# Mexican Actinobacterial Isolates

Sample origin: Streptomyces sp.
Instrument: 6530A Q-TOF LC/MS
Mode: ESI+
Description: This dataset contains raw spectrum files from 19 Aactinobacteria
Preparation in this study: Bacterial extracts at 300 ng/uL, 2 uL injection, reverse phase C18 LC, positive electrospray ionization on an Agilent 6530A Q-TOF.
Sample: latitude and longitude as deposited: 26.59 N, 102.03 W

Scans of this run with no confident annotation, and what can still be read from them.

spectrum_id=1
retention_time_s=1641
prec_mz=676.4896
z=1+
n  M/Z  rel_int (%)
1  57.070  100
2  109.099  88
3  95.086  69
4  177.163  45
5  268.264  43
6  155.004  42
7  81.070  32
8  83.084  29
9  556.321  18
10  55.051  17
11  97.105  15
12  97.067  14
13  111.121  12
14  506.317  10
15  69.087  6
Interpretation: Tentative composition C36H71NO8P+. This scan alone may not settle the call.

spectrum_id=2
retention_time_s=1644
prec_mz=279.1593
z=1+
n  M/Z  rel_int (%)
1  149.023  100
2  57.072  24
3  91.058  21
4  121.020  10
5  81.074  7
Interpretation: Likely formula C16H22O4 ([M+H]+, ion C16H23O4+). Class: Benzene and substituted derivatives.
Ranked candidates for C16H22O4 [M+H]+: 26% Dibutyl phthalate, CCCCOC(=O)c1ccccc1C(=O)OCCCC; 11% Diisobutyl phthalate, CC(C)COC(=O)c1ccccc1C(=O)OCC(C)C; 3% MEHP, CCCCC(CC)COC(=O)c1ccccc1C(=O)O; 60% something else

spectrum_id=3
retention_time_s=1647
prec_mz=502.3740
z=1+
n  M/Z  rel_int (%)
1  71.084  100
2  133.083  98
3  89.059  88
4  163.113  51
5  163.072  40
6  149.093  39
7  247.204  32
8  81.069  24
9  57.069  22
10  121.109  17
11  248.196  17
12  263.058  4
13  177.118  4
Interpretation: Fragments: 247.204 C17H27O+, 163.113 C11H15O+, 71.084 C5H11+. Likely formula C27H48O7 ([M+NH4]+, ion C27H52NO7+).
Ranked candidates for C27H48O7 [M+NH4]+: 46% CCCCCCCCCc1ccc(OCCOCCOCCOCCOCCOCCO)cc1; 12% CCCCCCCCCc1ccccc1OCCOCCOCCOCCOCCOCCO; 42% something else

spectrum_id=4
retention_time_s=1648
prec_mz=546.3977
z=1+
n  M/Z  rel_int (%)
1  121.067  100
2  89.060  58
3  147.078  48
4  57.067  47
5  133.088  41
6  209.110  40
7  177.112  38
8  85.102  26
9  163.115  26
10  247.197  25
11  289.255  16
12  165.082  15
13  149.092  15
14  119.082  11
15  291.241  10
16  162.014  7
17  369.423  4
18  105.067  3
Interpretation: Fragments: 289.255 C20H33O+, 147.078 C10H11O+, 85.102 C6H13+. Tentative composition C29H56NO8+. Some main peaks are unassigned, so the spectrum may be mixed.

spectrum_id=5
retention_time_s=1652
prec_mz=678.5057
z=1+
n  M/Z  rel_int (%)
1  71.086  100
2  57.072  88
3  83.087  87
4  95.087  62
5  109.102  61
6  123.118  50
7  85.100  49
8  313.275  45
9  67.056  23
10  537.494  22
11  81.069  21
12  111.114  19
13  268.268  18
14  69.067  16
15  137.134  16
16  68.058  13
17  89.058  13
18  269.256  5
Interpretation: Assigned ions: 123.118 C9H15+, 109.102 C8H13+, 95.087 C7H11+, 83.087 C6H11+, 71.086 C5H11+, 57.072 C4H9+. Tentative composition C36H73NO8P+.

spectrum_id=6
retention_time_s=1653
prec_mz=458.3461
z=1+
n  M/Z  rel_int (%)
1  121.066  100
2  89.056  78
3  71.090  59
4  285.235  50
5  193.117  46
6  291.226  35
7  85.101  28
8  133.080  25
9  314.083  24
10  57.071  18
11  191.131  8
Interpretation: Fragment formulas: 121.066 C8H9O+, 85.101 C6H13+. Tentative composition C25H48NO6+. Some main peaks are unassigned, so the spectrum may be mixed.

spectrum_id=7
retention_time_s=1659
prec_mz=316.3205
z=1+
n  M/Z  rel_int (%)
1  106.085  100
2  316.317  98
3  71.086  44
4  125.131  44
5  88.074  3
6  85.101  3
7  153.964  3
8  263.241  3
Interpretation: Peaks explained: 106.085 C4H12NO2+, 71.086 C5H11+. Tentative composition C19H42NO2+.
Ranked candidates for C19H38O2 [M+NH4]+: 30% Methyl stearate, CCCCCCCCCCCCCCCCCC(=O)OC; 6% FA 19:0, CCCCCCCCCCCCCCCCCCC(=O)O; 64% something else

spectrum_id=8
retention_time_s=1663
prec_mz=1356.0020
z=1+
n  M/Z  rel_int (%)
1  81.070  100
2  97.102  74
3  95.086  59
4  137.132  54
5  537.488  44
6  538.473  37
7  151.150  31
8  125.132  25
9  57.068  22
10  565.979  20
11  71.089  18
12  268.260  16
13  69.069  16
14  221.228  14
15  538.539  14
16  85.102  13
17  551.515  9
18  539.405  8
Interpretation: Probably PE 31:0, C36H72NO8P, as [2M+H]+. This ion alone may not settle the call.

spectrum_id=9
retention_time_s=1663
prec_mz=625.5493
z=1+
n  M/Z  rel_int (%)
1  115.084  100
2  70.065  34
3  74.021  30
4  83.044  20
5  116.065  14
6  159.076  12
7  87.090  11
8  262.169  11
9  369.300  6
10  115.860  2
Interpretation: Tentative composition C37H73N2O5+. This scan alone may not settle the call.

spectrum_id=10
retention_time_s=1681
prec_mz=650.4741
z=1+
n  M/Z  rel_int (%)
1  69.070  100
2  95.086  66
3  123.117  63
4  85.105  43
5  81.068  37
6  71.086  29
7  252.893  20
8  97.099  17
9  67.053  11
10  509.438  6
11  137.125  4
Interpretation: Assigned ions: 123.117 C9H15+, 95.086 C7H11+, 81.068 C6H9+, 71.086 C5H11+, 69.070 C5H9+, 67.053 C5H7+. Tentative composition C34H69NO8P+.

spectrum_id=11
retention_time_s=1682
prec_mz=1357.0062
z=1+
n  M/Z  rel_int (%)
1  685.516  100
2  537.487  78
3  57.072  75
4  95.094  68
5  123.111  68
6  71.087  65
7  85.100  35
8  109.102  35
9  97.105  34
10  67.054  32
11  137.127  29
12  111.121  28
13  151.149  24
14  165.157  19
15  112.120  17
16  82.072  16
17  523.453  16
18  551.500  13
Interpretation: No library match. No formula scored well. Low-mass fragments fit 151.149 C11H19+, 109.102 C8H13+, 85.100 C6H13+, 71.087 C5H11+.

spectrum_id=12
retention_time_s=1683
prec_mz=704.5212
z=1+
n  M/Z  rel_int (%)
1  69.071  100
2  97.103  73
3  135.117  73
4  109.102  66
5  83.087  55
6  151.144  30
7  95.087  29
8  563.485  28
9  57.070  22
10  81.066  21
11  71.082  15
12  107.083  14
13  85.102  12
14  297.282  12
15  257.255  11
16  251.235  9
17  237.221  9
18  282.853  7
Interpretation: Main product ions: 135.117 C10H15+, 109.102 C8H13+, 97.103 C7H13+, 95.087 C7H11+, 83.087 C6H11+, 69.071 C5H9+. Likely formula C38H71O8P ([M+NH4]+, ion C38H75NO8P+).
Ranked candidates for C38H74NO8P [M+H]+: 17% CCCCCCCCCCCCCCCC(=O)OCC(COP(=O)(O)OCCN)OC(=O)CCCCCCCC1CC1CCCCCC; 83% something else

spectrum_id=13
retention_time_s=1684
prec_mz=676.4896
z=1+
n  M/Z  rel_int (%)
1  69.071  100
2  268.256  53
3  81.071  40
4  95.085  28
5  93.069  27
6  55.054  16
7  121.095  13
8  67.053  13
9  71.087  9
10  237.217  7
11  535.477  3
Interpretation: Tentative composition C36H71NO8P+. This scan alone may not settle the call.

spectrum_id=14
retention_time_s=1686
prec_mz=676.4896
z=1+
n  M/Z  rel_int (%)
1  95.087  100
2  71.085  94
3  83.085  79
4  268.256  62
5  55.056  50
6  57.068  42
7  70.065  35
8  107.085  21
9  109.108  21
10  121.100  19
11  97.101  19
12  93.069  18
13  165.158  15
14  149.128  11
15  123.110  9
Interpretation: Peaks explained: 83.085 C6H11+, 71.085 C5H11+. Tentative composition C36H71NO8P+.

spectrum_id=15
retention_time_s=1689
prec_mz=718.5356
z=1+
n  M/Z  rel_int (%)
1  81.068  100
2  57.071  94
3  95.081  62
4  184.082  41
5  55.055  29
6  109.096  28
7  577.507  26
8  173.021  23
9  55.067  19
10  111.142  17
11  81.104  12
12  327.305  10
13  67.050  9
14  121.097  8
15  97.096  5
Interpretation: Fragment formulas: 173.021 C3H10O6P+, 57.071 C4H9+, 55.055 C4H7+. Likely formula C39H73O8P ([M+NH4]+, ion C39H77NO8P+). Some main peaks are unassigned, so the spectrum may be mixed.

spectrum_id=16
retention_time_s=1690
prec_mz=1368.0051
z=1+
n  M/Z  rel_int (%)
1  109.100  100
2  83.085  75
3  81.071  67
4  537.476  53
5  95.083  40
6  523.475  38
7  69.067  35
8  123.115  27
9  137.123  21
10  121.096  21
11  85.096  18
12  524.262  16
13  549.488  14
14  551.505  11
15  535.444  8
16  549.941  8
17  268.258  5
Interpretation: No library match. No formula scored well. Low-mass fragments fit 83.085 C6H11+, 81.071 C6H9+.

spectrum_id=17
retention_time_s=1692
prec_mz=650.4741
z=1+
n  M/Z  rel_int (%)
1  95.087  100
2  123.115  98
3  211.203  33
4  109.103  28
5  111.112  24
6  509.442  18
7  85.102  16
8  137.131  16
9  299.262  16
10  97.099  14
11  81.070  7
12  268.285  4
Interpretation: Probably PA 31:1, C34H65O8P, as [M+NH4]+.

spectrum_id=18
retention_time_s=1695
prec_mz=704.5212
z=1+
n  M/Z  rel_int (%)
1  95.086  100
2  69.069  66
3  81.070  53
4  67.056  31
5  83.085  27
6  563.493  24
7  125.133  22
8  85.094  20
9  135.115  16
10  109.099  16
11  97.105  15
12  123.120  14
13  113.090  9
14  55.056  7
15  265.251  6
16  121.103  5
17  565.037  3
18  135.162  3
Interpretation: Fragment formulas: 95.086 C7H11+, 81.070 C6H9+, 69.069 C5H9+. Probably PA 35:2, C38H71O8P, as [M+NH4]+.

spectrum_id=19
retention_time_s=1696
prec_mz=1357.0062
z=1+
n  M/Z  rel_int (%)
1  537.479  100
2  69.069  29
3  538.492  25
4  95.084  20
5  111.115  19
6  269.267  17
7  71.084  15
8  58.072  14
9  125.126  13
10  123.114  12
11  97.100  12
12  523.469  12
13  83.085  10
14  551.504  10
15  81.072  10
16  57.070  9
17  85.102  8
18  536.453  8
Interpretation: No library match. No formula scored well. Low-mass fragments fit 111.115 C8H15+, 97.100 C7H13+, 85.102 C6H13+, 83.085 C6H11+, 71.084 C5H11+, 69.069 C5H9+, 57.070 C4H9+.

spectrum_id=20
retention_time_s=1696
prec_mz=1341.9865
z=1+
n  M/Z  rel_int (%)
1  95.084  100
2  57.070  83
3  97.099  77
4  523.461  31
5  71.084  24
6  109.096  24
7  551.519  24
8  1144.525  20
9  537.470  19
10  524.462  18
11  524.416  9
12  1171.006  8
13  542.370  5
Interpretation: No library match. No formula scored well. Low-mass fragments fit 71.084 C5H11+, 57.070 C4H9+.

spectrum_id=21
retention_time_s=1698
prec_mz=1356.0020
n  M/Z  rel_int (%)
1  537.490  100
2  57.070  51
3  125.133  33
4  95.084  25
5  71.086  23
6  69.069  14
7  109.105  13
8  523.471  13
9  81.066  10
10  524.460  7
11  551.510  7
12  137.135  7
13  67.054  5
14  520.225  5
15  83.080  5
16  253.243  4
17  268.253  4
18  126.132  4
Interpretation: Ion formula C72H145N2O16P2+; adduct and structure open. Class: Glycerophospholipids. This ion alone may not settle the call.

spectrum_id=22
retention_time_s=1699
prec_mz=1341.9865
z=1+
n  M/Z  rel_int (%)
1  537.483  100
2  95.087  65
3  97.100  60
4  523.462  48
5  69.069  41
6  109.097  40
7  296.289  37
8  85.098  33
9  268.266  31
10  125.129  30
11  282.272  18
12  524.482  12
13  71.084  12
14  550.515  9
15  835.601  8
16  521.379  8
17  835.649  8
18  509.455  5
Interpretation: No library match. No formula scored well. Low-mass fragments fit 97.100 C7H13+, 95.087 C7H11+, 71.084 C5H11+, 69.069 C5H9+.

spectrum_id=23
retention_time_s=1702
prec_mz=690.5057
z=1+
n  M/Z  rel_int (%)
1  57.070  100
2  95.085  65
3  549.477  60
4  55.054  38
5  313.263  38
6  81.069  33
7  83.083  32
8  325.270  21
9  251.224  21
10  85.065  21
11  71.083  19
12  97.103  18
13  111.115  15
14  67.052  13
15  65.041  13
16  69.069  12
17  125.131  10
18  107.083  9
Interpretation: Fragments: 95.085 C7H11+, 57.070 C4H9+. Likely formula C37H72NO8P ([M+H]+, ion C37H73NO8P+).

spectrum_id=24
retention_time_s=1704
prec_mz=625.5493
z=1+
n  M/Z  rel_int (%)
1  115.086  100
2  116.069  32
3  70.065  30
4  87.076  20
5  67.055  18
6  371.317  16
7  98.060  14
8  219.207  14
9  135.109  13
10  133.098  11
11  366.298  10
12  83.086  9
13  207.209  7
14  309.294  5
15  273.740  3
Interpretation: Assigned ions: 116.069 C5H10NO2+, 115.086 C5H11N2O+. Likely formula C37H72N2O5 ([M+H]+, ion C37H73N2O5+). Class: Carboxylic acids and derivatives.
Ranked candidates for C37H72N2O5 [M+H]+: 13% Ornithine-containing lipid, CC(C)CCCCCCCCCCCC(=O)OC(CCCCCCCCCCCC(C)C)CC(=O)NC(CCCN)C(=O)O; 87% something else

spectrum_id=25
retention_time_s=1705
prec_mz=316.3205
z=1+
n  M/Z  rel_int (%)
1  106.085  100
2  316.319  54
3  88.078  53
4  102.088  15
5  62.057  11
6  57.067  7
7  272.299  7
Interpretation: Ion formula C19H42NO2+; adduct and structure open. This scan alone may not settle the call.
Ranked candidates: 30% FA 19:0, CCCCCCCCCCCCCCCCCCC(=O)O as [M+NH4]+; 26% 2-[2-hydroxyethyl(pentadecyl)amino]ethanol, CCCCCCCCCCCCCCCN(CCO)CCO as [M+H]+; 6% Methyl stearate, CCCCCCCCCCCCCCCCCC(=O)OC as [M+NH4]+; 38% something else
